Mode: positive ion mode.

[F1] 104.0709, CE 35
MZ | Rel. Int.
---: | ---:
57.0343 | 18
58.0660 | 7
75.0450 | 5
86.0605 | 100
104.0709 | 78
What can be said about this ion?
[M+H]+ of C4H9NO2; a weak lead is 3-aminoisobutanoic acid, CC(CN)C(=O)O or something close to it. Estimated probability 0.70. Retention time: 0.0 min.
Structure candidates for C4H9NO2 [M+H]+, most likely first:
  3-aminoisobutanoic acid, CC(CN)C(=O)O, p=0.40
  other, p=0.60
Peak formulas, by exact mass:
  57.0343 C3H5O+ (CH5NO lost)
  58.0660 C3H8N+ (CH2O2 lost)
  75.0450 C3H7O2+ (CH3N lost)
  86.0605 C4H8NO+ (H2O lost)
  104.0709 C4H10NO2+ precursor

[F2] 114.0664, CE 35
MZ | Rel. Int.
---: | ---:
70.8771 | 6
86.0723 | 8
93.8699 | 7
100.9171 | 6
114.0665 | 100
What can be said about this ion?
Tentative composition C4H8N3O+. A better scan would help confirm this. Retention time: 0.0 min.

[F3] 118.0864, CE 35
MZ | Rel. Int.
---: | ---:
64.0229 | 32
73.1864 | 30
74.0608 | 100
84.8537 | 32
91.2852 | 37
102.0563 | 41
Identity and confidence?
Composition C5H12NO2+; not identified further. A better scan would help confirm this. Retention time: 0.1 min.

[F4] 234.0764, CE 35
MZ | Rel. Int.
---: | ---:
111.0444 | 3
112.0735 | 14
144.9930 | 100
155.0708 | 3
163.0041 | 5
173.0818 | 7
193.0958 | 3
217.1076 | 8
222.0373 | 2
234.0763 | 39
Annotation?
Tentatively C[N+](C)(CCO)CCCS(=O)(=O)[O-] (C7H17NO4S, [M+Na]+). Likely class: Organic sulfonic acids and derivatives. Estimated probability 0.59. Retention time: 0.1 min.
Structure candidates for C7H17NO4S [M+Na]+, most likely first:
  C[N+](C)(CCO)CCCS(=O)(=O)[O-], p=0.59
  other, p=0.41
Peak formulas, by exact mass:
  112.0735 C4H11NNaO+ (C3H6O3S lost)
  144.9930 C3H6NaO3S+ (C4H11NO lost)
  163.0041 C3H8NaO4S+ (C4H9N lost)
  234.0763 C7H17NNaO4S+ precursor

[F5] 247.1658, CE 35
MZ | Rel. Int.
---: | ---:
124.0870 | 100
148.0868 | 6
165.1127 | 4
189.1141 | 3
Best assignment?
Tentative composition C12H19N6+. Estimated probability 0.74. Retention time: 0.1 min.
Peak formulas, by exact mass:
  124.0870 C6H10N3+ (C6H9N3 lost)
  148.0868 C8H10N3+ (C4H9N3 lost)

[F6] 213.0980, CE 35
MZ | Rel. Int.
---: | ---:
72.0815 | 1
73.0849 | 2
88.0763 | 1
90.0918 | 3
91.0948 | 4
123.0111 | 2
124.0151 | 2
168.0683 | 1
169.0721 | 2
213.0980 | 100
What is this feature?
Composition C7H18NO4S+; not identified further. The selected precursor is its M+1 isotope peak. Retention time: 0.2 min.

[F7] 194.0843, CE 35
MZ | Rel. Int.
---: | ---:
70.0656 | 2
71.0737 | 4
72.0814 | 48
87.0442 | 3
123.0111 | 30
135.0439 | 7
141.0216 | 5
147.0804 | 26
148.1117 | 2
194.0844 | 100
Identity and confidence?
Tentative composition C7H16NO3S+. Estimated probability 0.77. Retention time: 0.2 min.
Peak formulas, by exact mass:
  70.0656 C4H8N+ (C3H8O3S lost)
  72.0814 C4H10N+ (C3H6O3S lost)
  87.0442 C4H7O2+ (C3H9NOS lost)
  123.0111 C3H7O3S+ (C4H9N lost)
  194.0844 C7H16NO3S+ precursor

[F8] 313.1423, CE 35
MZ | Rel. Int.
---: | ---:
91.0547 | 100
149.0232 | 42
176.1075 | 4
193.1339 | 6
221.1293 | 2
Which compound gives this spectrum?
[M+H]+ of C19H20O4; probably Benzyl butyl phthalate, CCCCOC(=O)c1ccccc1C(=O)OCc1ccccc1 or a near isomer. Likely class: Benzene and substituted derivatives. Estimated probability 0.86. Retention time: 0.2 min.
Structure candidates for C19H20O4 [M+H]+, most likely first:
  Benzyl butyl phthalate, CCCCOC(=O)c1ccccc1C(=O)OCc1ccccc1, p=0.86
  other, p=0.14
Peak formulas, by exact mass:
  91.0547 C7H7+
  149.0232 C8H5O3+ (C11H16O lost)

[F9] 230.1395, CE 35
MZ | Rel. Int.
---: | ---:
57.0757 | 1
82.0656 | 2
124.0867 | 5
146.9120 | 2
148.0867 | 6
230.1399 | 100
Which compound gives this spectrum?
Composition C12H16N5+; not identified further. Likely class: Diazines. A better scan would help confirm this. Estimated probability 0.97. Retention time: 0.2 min.
Peak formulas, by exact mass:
  82.0656 C5H8N+ (C7H8N4 lost)
  124.0867 C6H10N3+ (C6H6N2 lost)
  148.0867 C8H10N3+ (C4H6N2 lost)
  230.1399 C12H16N5+ precursor

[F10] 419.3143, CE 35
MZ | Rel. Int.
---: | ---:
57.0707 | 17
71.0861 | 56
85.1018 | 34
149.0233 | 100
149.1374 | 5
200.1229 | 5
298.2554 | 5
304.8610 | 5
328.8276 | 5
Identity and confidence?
Likely formula C26H42O4 ([M+H]+, ion C26H43O4+). Likely class: Benzene and substituted derivatives. Estimated probability 0.98. Retention time: 0.3 min.
Structure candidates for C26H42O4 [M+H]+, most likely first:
  Diisononyl phthalate, CC(C)CCCCCCOC(=O)c1ccccc1C(=O)OCCCCCCC(C)C, p=0.30
  Bis(3,5,5-trimethylhexyl) phthalate, CC(CCOC(=O)c1ccccc1C(=O)OCCC(C)CC(C)(C)C)CC(C)(C)C, p=0.05
  bis(2,4-dimethylheptyl) benzene-1,2-dicarboxylate, CCCC(C)CC(C)COC(=O)c1ccccc1C(=O)OCC(C)CC(C)CCC, p=0.03
  other, p=0.62
Peak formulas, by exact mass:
  57.0707 C4H9+
  71.0861 C5H11+
  85.1018 C6H13+
  149.0233 C8H5O3+

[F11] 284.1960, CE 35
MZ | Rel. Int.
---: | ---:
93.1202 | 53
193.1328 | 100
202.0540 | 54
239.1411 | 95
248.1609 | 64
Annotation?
Tentative composition C14H26N3O3+. A better scan would help confirm this. Retention time: 0.3 min.

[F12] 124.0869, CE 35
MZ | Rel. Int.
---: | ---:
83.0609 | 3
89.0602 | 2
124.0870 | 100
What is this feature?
Tentative composition C6H10N3+. A better scan would help confirm this. Estimated probability 0.73. Retention time: 0.3 min.
Peak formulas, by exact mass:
  83.0609 C4H7N2+ (C2H3N lost)
  124.0870 C6H10N3+ precursor

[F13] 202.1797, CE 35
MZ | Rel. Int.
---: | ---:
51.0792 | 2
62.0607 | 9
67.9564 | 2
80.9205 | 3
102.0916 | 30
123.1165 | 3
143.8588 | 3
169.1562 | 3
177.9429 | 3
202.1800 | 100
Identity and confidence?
Likely 4-Hydroxy-1-(2-hydroxyethyl)-2,2,6,6-tetramethylpiperidine, CC1(C)CC(O)CC(C)(C)N1CCO (C11H23NO2, [M+H]+). Likely class: Piperidines. Estimated probability 0.75. Retention time: 0.4 min.
Structure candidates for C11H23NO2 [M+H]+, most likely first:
  4-Hydroxy-1-(2-hydroxyethyl)-2,2,6,6-tetramethylpiperidine, CC1(C)CC(O)CC(C)(C)N1CCO, p=0.75
  1-(2-hydroxyethyl)-2,2,5,6-tetramethylpiperidin-4-ol, CC1C(O)CC(C)(C)N(CCO)C1C, p=0.04
  1-(2-hydroxyethyl)-2,2,5,5-tetramethylpiperidin-4-ol, CC1(C)CN(CCO)C(C)(C)CC1O, p=0.04
  other, p=0.17
Peak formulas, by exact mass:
  62.0607 C2H8NO+ (C9H16O lost)
  102.0916 C5H12NO+ (C6H12O lost)
  123.1165 C9H15+ (C2H9NO2 lost)
  202.1800 C11H24NO2+ precursor

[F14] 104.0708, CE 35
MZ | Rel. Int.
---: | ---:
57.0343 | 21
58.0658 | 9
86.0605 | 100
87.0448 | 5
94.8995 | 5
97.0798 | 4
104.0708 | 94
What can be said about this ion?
[M+H]+ of C4H9NO2; a weak lead is 3-aminoisobutanoic acid, CC(CN)C(=O)O or something close to it. Estimated probability 0.70. Retention time: 0.4 min.
Structure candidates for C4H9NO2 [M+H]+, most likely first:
  3-aminoisobutanoic acid, CC(CN)C(=O)O, p=0.40
  other, p=0.60
Peak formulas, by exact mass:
  57.0343 C3H5O+ (CH5NO lost)
  58.0658 C3H8N+ (CH2O2 lost)
  86.0605 C4H8NO+ (H2O lost)
  87.0448 C4H7O2+ (NH3 lost)
  104.0708 C4H10NO2+ precursor

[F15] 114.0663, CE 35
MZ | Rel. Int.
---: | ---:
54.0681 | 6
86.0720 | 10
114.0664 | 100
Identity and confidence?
Likely formula C4H7N3O ([M+H]+, ion C4H8N3O+). A better scan would help confirm this. Estimated probability 0.91. Retention time: 0.4 min.
Structure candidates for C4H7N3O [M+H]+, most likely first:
  Creatinine, CN1CC(=O)NC1=N, p=0.37
  other, p=0.63
Peak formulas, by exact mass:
  86.0720 C3H8N3+ (CO lost)
  114.0664 C4H8N3O+ precursor

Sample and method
Species: Mus musculus
Mass spectrometer: Thermo Q Exactive Orbitrap
Health: normal pregnancy (euglycemic)
Material: fetal brain
Genotype: wild type dam
Treatment: 13C-glucose infusion of dam for 3 hours
Time: embryonic day 15
This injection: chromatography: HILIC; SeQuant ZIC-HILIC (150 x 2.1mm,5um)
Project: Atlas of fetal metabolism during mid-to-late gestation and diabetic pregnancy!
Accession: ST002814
